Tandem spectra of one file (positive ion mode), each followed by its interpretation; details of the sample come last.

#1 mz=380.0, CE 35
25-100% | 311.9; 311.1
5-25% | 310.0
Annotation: Likely inorganic or metal-containing ion. A better scan would help confirm this. It comes off at 31.3 min.

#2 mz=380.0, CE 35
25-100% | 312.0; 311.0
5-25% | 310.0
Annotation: Likely inorganic or metal-containing ion. A better scan would help confirm this. It comes off at 30.9 min.

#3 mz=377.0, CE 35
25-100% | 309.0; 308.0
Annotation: Likely inorganic or metal-containing ion. A better scan would help confirm this. It comes off at 31.0 min.

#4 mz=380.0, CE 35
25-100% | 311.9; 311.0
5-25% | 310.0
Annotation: Likely inorganic or metal-containing ion. A better scan would help confirm this. It comes off at 31.0 min.

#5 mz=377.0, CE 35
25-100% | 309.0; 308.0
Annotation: Likely inorganic or metal-containing ion. A better scan would help confirm this. It comes off at 31.0 min.

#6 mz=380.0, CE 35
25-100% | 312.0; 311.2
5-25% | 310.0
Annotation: Likely inorganic or metal-containing ion. A better scan would help confirm this. It comes off at 31.2 min.

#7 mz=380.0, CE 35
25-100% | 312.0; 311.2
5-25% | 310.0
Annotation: Likely inorganic or metal-containing ion. A better scan would help confirm this. It comes off at 31.4 min.

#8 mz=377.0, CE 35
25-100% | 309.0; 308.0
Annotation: Likely inorganic or metal-containing ion. A better scan would help confirm this. It comes off at 30.9 min.

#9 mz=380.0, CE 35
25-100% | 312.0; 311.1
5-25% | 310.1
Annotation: Likely inorganic or metal-containing ion. A better scan would help confirm this. It comes off at 31.2 min.

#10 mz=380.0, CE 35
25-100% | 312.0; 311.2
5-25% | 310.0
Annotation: Likely inorganic or metal-containing ion. A better scan would help confirm this. It comes off at 31.3 min.

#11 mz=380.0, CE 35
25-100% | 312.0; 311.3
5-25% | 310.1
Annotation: Likely inorganic or metal-containing ion. A better scan would help confirm this. It comes off at 30.9 min.

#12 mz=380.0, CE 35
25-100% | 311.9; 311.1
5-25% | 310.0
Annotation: Likely inorganic or metal-containing ion. A better scan would help confirm this. It comes off at 31.0 min.

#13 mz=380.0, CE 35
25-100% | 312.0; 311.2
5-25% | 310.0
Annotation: Likely inorganic or metal-containing ion. A better scan would help confirm this. It comes off at 30.8 min.

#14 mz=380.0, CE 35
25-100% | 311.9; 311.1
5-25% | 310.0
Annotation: Likely inorganic or metal-containing ion. A better scan would help confirm this. It comes off at 30.9 min.

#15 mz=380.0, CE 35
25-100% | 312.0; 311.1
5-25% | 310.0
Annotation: Likely inorganic or metal-containing ion. A better scan would help confirm this. It comes off at 31.2 min.

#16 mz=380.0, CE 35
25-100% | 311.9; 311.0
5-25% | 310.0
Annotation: Likely inorganic or metal-containing ion. A better scan would help confirm this. It comes off at 31.4 min.

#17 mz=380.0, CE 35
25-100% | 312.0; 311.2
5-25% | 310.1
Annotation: Likely inorganic or metal-containing ion. A better scan would help confirm this. It comes off at 31.5 min.

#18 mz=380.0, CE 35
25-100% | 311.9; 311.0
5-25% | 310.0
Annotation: Likely inorganic or metal-containing ion. It comes off at 31.1 min.

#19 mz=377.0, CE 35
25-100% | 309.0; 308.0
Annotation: Likely inorganic or metal-containing ion. A better scan would help confirm this. It comes off at 30.9 min.

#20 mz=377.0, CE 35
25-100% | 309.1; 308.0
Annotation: Likely inorganic or metal-containing ion. A better scan would help confirm this. It comes off at 31.1 min.

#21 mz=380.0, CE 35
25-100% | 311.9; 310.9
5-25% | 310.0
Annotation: Likely inorganic or metal-containing ion. A better scan would help confirm this. It comes off at 31.1 min.

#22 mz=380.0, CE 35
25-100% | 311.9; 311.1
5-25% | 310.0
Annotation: Likely inorganic or metal-containing ion. It comes off at 31.3 min.

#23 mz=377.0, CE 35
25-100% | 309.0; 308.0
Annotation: Likely inorganic or metal-containing ion. It comes off at 30.9 min.

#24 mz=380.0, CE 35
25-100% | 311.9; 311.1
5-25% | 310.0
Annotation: Likely inorganic or metal-containing ion. A better scan would help confirm this. It comes off at 31.0 min.

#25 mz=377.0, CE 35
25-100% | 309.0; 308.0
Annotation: Likely inorganic or metal-containing ion. A better scan would help confirm this. It comes off at 31.1 min.

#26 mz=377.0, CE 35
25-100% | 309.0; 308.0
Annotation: Likely inorganic or metal-containing ion. A better scan would help confirm this. It comes off at 31.1 min.

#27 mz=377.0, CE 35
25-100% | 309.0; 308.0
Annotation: Likely inorganic or metal-containing ion. A better scan would help confirm this. It comes off at 30.8 min.

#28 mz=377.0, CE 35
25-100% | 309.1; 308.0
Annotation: Likely inorganic or metal-containing ion. A better scan would help confirm this. It comes off at 31.0 min.

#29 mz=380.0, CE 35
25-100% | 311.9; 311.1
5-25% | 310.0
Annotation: Likely inorganic or metal-containing ion. A better scan would help confirm this. It comes off at 31.1 min.

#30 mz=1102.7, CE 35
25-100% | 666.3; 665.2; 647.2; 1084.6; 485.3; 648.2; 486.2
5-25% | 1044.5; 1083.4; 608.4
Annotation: Tentatively Aureobasidin A, CCC(C)C1NC(=O)C2CCCN2C(=O)C(Cc2ccccc2)N(C)C(=O)C(Cc2ccccc2)NC(=O)C(C(C)C)N(C)C(=O)C(C(C)CC)OC(=O)C(C(C)(C)O)N(C)C(=O)C(CC(C)C)NC(=O)C(C(C)C)N(C)C1=O or a related isomer (C60H92N8O11, [M+H]+). The selected precursor is its M+1 isotope peak. It comes off at 31.0 min.

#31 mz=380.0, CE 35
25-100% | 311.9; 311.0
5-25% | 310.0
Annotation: Likely inorganic or metal-containing ion. A better scan would help confirm this. It comes off at 31.4 min.

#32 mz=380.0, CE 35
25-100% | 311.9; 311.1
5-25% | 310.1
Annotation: Likely inorganic or metal-containing ion. It comes off at 31.0 min.

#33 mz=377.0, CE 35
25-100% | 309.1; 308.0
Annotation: Likely inorganic or metal-containing ion. A better scan would help confirm this. It comes off at 30.8 min.

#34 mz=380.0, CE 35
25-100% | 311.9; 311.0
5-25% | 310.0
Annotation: Likely inorganic or metal-containing ion. A better scan would help confirm this. It comes off at 30.8 min.

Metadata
Species named by the depositors: Spinacia oleracea
MS platform: LTQ-FT (Thermo Fisher Scientific)
Sample metadata: cultivar: Nihon; tissue: leaf; treatment: UV cut film
